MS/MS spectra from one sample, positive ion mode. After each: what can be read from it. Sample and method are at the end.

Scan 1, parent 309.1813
309.180 (100, precursor), 120.080 (53, C8H10N+), 208.095 (8), 241.126 (6), 275.205 (5), 191.070 (5, C11H11O3+), 240.119 (5), 264.015 (4), 226.116 (4), 122.094 (4), 301.975 (4), 144.099 (4), 289.248 (4), 132.099 (4), 183.138 (4, C11H19O2+), 196.100 (4), 283.946 (4), 293.112 (4), 255.873 (3), 303.008 (3), 293.196 (3), 239.066 (3)
Call: Tentatively Bestatin, CC(C)CC(NC(=O)C(O)C(N)Cc1ccccc1)C(=O)O or a related isomer (C16H24N2O4, [M+H]+). Confidence 0.65. Elutes at 174 s.
Possible structures for C16H24N2O4 [M+H]+ (probability): 32% Bestatin, CC(C)CC(NC(=O)C(O)C(N)Cc1ccccc1)C(=O)O; 68% none of these

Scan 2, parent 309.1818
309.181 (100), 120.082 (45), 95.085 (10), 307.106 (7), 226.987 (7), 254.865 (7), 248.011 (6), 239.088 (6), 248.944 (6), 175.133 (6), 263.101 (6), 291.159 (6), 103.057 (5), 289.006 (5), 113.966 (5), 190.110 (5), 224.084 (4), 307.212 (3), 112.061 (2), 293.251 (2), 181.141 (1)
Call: Ion C16H25N2O4+, likely [M+H]+ of C16H24N2O4; structure open. Elutes at 175 s.

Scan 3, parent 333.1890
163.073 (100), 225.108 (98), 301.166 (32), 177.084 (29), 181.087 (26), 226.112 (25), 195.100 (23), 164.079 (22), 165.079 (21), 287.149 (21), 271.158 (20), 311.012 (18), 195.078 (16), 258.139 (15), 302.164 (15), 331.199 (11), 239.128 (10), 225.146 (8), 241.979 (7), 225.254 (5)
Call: Ion C12H25N6O5+, likely [M+H]+ of C12H24N6O5; structure open. Elutes at 176 s.

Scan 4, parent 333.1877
225.109 (100), 165.088 (80, C6H9N6+), 195.099 (71, C9H13N3O2+•), 271.152 (59), 163.073 (50, C6H7N6+), 239.126 (44, C9H15N6O2+ (C3H10O3 lost)), 301.161 (31, C11H21N6O4+ (CH4O lost)), 302.154 (10), 226.113 (10), 166.086 (10, C9H12NO2+), 196.098 (10), 207.099 (9), 99.118 (7), 317.126 (7), 298.861 (6), 241.156 (6), 164.074 (6), 151.067 (6), 289.175 (6), 290.162 (6), 200.965 (5), 163.165 (5)
Call: Ion C12H25N6O5+, likely [M+H]+ of C12H24N6O5; structure open. Confidence 0.92. Elutes at 177 s.
Possible structures for C12H24N6O5 [M+H]+ (probability): 47% COCN(COC)c1nc(NCO)nc(N(COC)COC)n1; 30% COCNc1nc(N(CO)COC)nc(N(COC)COC)n1; 23% none of these

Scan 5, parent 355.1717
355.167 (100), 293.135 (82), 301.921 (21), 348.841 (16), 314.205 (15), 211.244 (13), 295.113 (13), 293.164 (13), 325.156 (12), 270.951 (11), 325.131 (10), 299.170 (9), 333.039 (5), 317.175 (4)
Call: Ion formula probably C12H24N6NaO5+. This ion alone may not settle the call. Elutes at 180 s.

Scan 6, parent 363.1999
225.109 (100, C7H17N2O6+), 301.161 (99, C11H21N6O4+ (C2H6O2 lost)), 163.072 (68), 239.123 (15, C8H19N2O6+), 302.164 (11), 177.090 (11), 319.175 (11), 271.149 (10), 241.137 (9), 331.173 (8, C12H23N6O5+ (CH4O lost)), 195.102 (8), 226.116 (8), 207.091 (8), 269.130 (6), 196.106 (5), 164.064 (5), 255.118 (5), 165.086 (4, C5H13N2O4+), 133.085 (4), 209.110 (4), 303.178 (3), 228.117 (3)
Call: Ion C13H27N6O6+, likely [M+H]+ of C13H26N6O6; structure open. Confidence 0.78. Elutes at 190 s.
Possible structures for C13H26N6O6 [M+H]+ (probability): 51% COCN(CO)c1nc(N(CO)COC)nc(N(COC)COC)n1; 8% COCN(COC)c1nc(N(CO)CO)nc(N(COC)COC)n1; 41% none of these

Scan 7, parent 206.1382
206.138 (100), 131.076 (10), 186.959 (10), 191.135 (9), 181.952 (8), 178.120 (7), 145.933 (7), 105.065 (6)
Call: Composition C9H20NO4+; not identified further. This scan alone may not settle the call. Elutes at 190 s.

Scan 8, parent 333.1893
225.107 (100), 163.073 (80, C6H7N6+), 301.160 (27, C11H21N6O4+ (CH4O lost)), 195.105 (18), 239.125 (16, C9H15N6O2+ (C3H10O3 lost)), 225.152 (14), 165.087 (12, C5H13N2O4+), 164.076 (11), 269.138 (10), 226.167 (8, C10H20N5O+), 271.154 (7), 207.095 (6), 196.106 (6), 272.126 (6), 208.128 (6, C7H18N3O4+), 302.158 (5), 252.976 (5), 234.002 (5), 308.894 (5), 281.920 (4), 315.186 (4), 176.889 (4)
Call: Tentatively COCNc1nc(N(CO)COC)nc(N(COC)COC)n1 or a related isomer (C12H24N6O5, [M+H]+). Confidence 0.51. Elutes at 191 s.
Possible structures for C12H24N6O5 [M+H]+ (probability): 28% COCN(COC)c1nc(NCO)nc(N(COC)COC)n1; 24% COCNc1nc(N(CO)COC)nc(N(COC)COC)n1; 10% COCN(C)c1nc(N(CO)COC)nc(N(CO)COC)n1; 38% none of these

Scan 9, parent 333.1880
225.111 (100, C10H15N3O3+•), 301.162 (72, C11H21N6O4+ (CH4O lost)), 163.072 (60), 195.096 (19), 239.127 (11, C11H17N3O3+•), 164.076 (11), 225.148 (10), 272.160 (8), 149.071 (7, C8H9N2O+), 126.857 (7), 331.192 (6), 178.092 (6), 226.103 (6), 218.869 (5), 299.145 (5, C11H19N6O4+ (CH6O lost)), 320.172 (5), 188.914 (5), 227.115 (5), 218.010 (5), 163.116 (4), 319.166 (4), 196.108 (4, C9H14N3O2+)
Call: Tentatively COCNc1nc(N(CO)COC)nc(N(COC)COC)n1 or a related isomer (C12H24N6O5, [M+H]+). Confidence 0.52. Elutes at 192 s.
Possible structures for C12H24N6O5 [M+H]+ (probability): 28% COCN(COC)c1nc(NCO)nc(N(COC)COC)n1; 24% COCNc1nc(N(CO)COC)nc(N(COC)COC)n1; 10% COCN(C)c1nc(N(CO)COC)nc(N(CO)COC)n1; 38% none of these

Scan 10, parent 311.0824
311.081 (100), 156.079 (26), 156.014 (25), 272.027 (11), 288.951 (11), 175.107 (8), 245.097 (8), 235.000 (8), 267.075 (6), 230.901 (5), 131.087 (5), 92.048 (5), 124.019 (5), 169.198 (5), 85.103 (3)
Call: Composition C12H15N4O4S+; not identified further. Elutes at 197 s.

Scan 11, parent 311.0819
311.081 (100, precursor), 156.078 (14, C6H10N3O2+ from *Nc1cc(OC)nc(OC)n1), 156.011 (8, C6H6NO2S+ from *S(=O)(=O)c1ccc(N)cc1), 245.101 (4), 218.025 (4, C9H6N4OS+•), 92.050 (3, C6H6N+ from *c1ccc(N)cc1), 230.077 (2), 108.043 (2, C4H4N4+•), 215.094 (2, C11H11N4O+ (CH4O3S lost)), 92.023 (1, C4H2N3+), 157.121 (1), 170.059 (1), 157.073 (1), 273.868 (1), 157.018 (1, C4H5N4OS+), 309.130 (1), 132.103 (1), 99.117 (1), 246.106 (1), 109.054 (1), 155.985 (1), 173.050 (1, C5H9N4OS+)
Call: [M+H]+ of C12H14N4O4S, probably Sulfadimethoxine, COc1cc(NS(=O)(=O)c2ccc(N)cc2)nc(OC)n1. Class: Benzene and substituted derivatives. Confidence 0.75. Elutes at 198 s.
Possible structures for C12H14N4O4S [M+H]+ (probability): 75% Sulfadimethoxine, COc1cc(NS(=O)(=O)c2ccc(N)cc2)nc(OC)n1; 9% sulphamoprine, COc1cc(OC)nc(NS(=O)(=O)c2ccc(N)cc2)n1; 5% Sulfadoxine, COc1ncnc(NS(=O)(=O)c2ccc(N)cc2)c1OC; 11% none of these

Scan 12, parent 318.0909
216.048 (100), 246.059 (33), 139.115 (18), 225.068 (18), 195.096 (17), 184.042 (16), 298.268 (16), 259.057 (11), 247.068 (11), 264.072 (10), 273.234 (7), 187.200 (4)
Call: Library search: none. Candidate ion formulas, none certain: C15H16N3O3S+ 0.61. The first would be C15H15N3O3S as [M+H]+. Under C15H16N3O3S+: peaks explained: 246.059 C13H12NO2S+, 225.068 C10H13N2O2S+, 216.048 C12H10NOS+, 184.042 C8H10NO2S+. Elutes at 199 s.

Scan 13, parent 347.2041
239.124 (100), 163.072 (87, C6H7N6+), 315.176 (53, C12H23N6O4+ (CH4O lost)), 177.087 (11), 207.097 (7, C7H15N2O5+), 240.128 (6), 209.116 (6), 316.183 (5), 164.076 (5), 285.164 (5), 283.150 (4, C11H19N6O3+ (C2H8O2 lost)), 333.187 (3), 239.181 (2)
Call: [M+H]+ of C13H26N6O5; best candidate, uncertain: COCNc1nc(N(COC)COC)nc(N(COC)COC)n1. Confidence 0.68. Elutes at 201 s.
Possible structures for C13H26N6O5 [M+H]+ (probability): 68% COCNc1nc(N(COC)COC)nc(N(COC)COC)n1; 32% none of these

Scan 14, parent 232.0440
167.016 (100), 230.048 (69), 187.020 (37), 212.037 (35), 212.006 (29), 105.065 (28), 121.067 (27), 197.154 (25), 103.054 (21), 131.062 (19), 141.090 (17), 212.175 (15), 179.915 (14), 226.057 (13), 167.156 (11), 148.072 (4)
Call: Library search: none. No formula scored well. Neutral losses: HF to 212.037. Low-mass fragments fit 103.054 C8H7+. Elutes at 204 s.

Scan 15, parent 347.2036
239.127 (100, C11H17N3O3+•), 207.099 (84, C10H13N3O2+•), 163.070 (75, C5H11N2O4+), 315.179 (56, C12H23N6O4+ (CH4O lost)), 177.090 (44), 269.134 (38, C10H17N6O3+ (C3H10O2 lost)), 243.026 (18), 313.182 (18), 208.099 (17), 117.088 (16), 240.132 (16), 269.188 (15), 209.121 (14), 156.971 (13), 311.012 (13), 178.098 (13, C9H12N3O+), 211.134 (12), 283.159 (12), 316.194 (12), 165.089 (11, C6H9N6+), 289.158 (11), 189.016 (10)
Call: Ion C13H27N6O5+, likely [M+H]+ of C13H26N6O5; structure open. Confidence 0.73. Elutes at 205 s.
Possible structures for C13H26N6O5 [M+H]+ (probability): 29% CCN(COC)c1nc(N(CO)COC)nc(N(CO)COC)n1; 12% COCNc1nc(N(COC)COC)nc(N(COC)COC)n1; 5% COCN(COC)c1nc(NC(C)O)nc(N(COC)C(C)O)n1; 3% COCN(COC)c1nc(CCNO)nc(N(COC)COC)n1; 51% none of these

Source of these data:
Sample origin: Homo sapiens
Instrument: maXis
Preparation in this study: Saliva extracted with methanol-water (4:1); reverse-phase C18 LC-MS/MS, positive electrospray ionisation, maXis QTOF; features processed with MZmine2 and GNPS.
This injection: method: C18 reverse phase, ESI positive, maXis; clinical group: healthy, caries free; dentition stage: Primary; extract: methanol-water (4:1); material: saliva
Dataset: Children Saliva
Tags: Saliva Childhood Caries Health
